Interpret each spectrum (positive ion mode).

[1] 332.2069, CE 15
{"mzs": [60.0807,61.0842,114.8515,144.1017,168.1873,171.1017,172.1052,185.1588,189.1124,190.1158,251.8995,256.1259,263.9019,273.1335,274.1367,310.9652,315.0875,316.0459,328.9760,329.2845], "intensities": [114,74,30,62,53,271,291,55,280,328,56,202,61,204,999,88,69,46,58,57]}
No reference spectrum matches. No formula scored well. Precursor loses C3H9N to 273.1335. By mass alone: 171.1017 C9H15O3+, 144.1017 C7H14NO2+, 60.0807 C3H10N+.

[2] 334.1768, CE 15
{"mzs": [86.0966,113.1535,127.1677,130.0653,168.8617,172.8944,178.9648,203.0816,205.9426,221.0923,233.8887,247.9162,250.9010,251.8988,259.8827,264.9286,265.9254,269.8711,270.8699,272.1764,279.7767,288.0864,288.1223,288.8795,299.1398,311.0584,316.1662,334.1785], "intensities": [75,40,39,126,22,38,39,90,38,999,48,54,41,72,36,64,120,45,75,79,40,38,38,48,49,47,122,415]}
Ion C17H24N3O4+, likely [M+H]+ of C17H23N3O4; structure open. Confidence 0.84.
Fragment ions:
- 334.1785: precursor
- 316.1662: C17H22N3O3+ (loss of H2O)
- 299.1398: C17H19N2O3+ (loss of H2O + NH3)
- 272.1764: C16H22N3O+ (loss of CH2O3)
- 221.0923: C11H13N2O3+
- 203.0816: C11H11N2O2+
- 130.0653: C9H8N+
- 86.0966: C5H12N+

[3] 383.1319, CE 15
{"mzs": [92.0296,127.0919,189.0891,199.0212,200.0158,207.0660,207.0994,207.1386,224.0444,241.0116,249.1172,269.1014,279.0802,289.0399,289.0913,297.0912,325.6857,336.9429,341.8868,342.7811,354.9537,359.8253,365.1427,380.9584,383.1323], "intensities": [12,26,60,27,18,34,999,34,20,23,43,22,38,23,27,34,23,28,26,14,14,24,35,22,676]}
Ion C16H24NaO9+, likely [M+Na]+ of C16H24O9; structure open. A better scan would help confirm this. Confidence 0.92.
Chance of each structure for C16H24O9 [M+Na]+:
- CC(=CC1C(C(=O)OC2OC(C(=O)O)C(O)C(O)C2O)C1(C)C)CO: 11%
- not listed: 89%
Fragment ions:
- 383.1323: precursor
- 207.0994: C10H16NaO3+
- 189.0891: C10H14NaO2+

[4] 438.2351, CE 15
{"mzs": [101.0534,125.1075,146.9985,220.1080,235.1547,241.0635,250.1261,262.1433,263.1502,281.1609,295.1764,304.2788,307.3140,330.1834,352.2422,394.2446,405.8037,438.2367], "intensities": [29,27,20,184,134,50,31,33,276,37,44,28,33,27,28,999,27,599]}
Ion C20H32N5O6+, likely [M+H]+ of C20H31N5O6; structure open. Confidence 0.86.
Fragment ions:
- 438.2367: precursor
- 394.2446: C19H32N5O4+ (loss of CO2)
- 295.1764: C14H23N4O3+
- 235.1547: C11H23O5+
- 220.1080: C11H14N3O2+

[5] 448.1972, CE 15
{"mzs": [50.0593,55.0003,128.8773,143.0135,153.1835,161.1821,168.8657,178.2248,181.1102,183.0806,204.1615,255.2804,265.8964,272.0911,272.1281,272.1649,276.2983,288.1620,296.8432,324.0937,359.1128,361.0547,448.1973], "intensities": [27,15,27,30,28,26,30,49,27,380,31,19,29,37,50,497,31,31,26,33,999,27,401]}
Ion formula probably C23H30NO8+. Confidence 0.59.
Fragment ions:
- 448.1973: precursor
- 359.1128: C19H19O7+ (loss of C4H11NO)
- 272.1649: C17H22NO2+
- 272.1281: C16H18NO3+
- 183.0806: C13H11O+

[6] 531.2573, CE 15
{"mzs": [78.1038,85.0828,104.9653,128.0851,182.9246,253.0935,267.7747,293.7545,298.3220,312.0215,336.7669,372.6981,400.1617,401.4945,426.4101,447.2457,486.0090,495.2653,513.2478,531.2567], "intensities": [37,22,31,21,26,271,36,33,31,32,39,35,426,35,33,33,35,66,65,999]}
Ion formula probably C25H35N6O7+. A better scan would help confirm this. Confidence 0.83.
Fragment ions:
- 531.2567: precursor
- 513.2478: C25H33N6O6+ (loss of H2O)
- 400.1617: C19H22N5O5+
- 253.0935: C10H13N4O4+

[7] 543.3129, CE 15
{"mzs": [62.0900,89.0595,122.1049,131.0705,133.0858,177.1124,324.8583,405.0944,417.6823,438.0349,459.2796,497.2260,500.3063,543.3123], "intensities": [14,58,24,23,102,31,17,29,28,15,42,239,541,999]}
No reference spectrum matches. No formula scored well. Precursor loses HNCO to 500.3063. By mass alone: 133.0858 C6H13O3+, 89.0595 C4H9O2+. Commonly read as 133.0858 (polyethylene glycol unit), though other structures fit.

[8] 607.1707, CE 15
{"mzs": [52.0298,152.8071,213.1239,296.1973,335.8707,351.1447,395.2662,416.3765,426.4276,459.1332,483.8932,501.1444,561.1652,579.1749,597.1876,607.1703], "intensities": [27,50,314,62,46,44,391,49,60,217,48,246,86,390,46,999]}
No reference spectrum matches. No formula scored well. Precursor loses CO to 579.1749, CH2O2 to 561.1652.

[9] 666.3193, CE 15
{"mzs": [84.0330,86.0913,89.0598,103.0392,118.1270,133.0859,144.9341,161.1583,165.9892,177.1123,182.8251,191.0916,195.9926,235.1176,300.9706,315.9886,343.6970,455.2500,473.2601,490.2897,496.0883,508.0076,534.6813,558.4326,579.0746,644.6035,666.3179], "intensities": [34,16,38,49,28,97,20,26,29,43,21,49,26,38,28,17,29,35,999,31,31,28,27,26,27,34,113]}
Ion formula probably C26H52NO18+. A better scan would help confirm this. Confidence 0.72.
Chance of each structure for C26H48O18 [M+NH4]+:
- O=C(COCCOCCOCCOCCOCCOCCOCCOCCOCCO)OC1OC(C(=O)O)C(O)C(O)C1O (in silico): 10%
- not listed: 90%
Fragment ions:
- 666.3179: precursor
- 473.2601: C20H41O12+
- 191.0916: C8H15O5+
- 177.1123: C8H17O4+
- 133.0859: C6H13O3+
- 103.0392: C4H7O3+

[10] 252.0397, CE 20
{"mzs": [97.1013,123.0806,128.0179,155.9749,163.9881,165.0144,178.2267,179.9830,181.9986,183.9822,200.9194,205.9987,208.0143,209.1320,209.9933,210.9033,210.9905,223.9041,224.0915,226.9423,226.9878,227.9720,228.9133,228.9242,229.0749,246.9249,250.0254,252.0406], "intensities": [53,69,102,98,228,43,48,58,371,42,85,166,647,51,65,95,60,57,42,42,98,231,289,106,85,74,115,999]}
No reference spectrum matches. No formula scored well. Precursor loses C3H6 to 209.9933, C2H6O to 205.9987.

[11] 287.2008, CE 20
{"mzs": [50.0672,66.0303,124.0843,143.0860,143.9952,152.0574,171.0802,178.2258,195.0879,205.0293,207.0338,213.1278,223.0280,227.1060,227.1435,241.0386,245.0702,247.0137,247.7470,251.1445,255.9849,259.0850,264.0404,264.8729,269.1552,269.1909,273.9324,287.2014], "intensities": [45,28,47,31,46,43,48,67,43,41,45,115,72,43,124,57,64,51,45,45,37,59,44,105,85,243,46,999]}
Ion C19H27O2+, likely [M+H]+ of C19H26O2; structure open.

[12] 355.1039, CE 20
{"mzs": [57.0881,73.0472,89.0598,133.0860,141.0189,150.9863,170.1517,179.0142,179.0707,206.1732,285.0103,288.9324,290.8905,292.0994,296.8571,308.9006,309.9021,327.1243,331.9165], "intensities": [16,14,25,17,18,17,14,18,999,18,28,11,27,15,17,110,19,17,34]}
Ion C16H19O9+, likely [M+H]+ of C16H18O9; structure open. Confidence 0.72.
Fragment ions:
- 179.0707: C10H11O3+

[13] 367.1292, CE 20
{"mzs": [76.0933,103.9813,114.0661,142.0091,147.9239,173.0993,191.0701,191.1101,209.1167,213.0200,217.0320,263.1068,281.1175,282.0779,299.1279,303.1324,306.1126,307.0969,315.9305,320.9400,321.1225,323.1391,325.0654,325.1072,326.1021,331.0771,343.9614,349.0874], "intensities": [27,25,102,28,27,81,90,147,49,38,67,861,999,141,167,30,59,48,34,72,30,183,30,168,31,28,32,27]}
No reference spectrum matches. Ranked ion formulas (unconfirmed): C12H23N4O7S+ (84% of fragment height). Precursor loses CO2 to 323.1391. By mass alone: 114.0661 C4H8N3O+.

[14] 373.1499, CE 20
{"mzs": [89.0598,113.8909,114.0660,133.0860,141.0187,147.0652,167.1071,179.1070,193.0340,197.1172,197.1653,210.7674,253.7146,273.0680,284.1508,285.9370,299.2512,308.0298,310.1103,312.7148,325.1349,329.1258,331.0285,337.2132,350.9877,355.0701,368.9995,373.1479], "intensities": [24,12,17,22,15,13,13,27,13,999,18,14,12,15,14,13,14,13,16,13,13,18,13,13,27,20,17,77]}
Ion C17H25O9+, likely [M+H]+ of C17H24O9; structure open. A better scan would help confirm this. Confidence 0.91.
Fragment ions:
- 373.1479: precursor
- 197.1172: C11H17O3+

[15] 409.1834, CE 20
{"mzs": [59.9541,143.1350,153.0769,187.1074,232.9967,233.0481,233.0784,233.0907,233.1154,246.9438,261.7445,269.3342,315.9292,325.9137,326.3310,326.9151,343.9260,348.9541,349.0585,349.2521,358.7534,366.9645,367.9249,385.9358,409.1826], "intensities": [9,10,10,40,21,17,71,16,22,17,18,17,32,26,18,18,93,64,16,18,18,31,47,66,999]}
Ion formula probably C16H34KO9+. Another ion of the same compound would help confirm this.

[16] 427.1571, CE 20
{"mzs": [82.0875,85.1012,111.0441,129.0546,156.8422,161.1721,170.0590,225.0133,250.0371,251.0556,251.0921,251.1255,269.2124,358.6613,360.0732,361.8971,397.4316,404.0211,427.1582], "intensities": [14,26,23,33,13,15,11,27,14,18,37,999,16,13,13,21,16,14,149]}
Ion C18H28NaO10+, likely [M+Na]+ of C18H28O10; structure open. Confidence 0.88.
Fragment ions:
- 427.1582: precursor
- 251.1255: C12H20NaO4+

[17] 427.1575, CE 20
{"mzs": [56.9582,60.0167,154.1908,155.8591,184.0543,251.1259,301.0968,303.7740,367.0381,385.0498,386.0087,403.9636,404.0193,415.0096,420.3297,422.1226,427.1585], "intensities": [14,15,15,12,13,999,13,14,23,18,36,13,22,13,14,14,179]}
Ion C18H28NaO10+, likely [M+Na]+ of C18H28O10; structure open. A better scan would help confirm this. Confidence 0.84.
Fragment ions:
- 427.1585: precursor
- 251.1259: C12H20NaO4+

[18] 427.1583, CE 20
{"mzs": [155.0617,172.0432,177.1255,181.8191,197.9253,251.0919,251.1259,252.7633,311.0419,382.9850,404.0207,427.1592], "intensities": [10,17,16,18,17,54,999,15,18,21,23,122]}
Ion formula probably C18H28NaO10+. Confidence 0.84.
Fragment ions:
- 427.1592: precursor
- 251.1259: C12H20NaO4+
- 251.0919: C13H15O5+

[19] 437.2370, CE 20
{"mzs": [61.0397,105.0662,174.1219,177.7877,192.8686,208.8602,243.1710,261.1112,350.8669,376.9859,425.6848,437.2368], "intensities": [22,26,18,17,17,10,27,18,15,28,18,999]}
Ion formula probably C18H38NaO10+. Another ion of the same compound would help confirm this.

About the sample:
Organism listed for the study: Homo sapiens
Dataset: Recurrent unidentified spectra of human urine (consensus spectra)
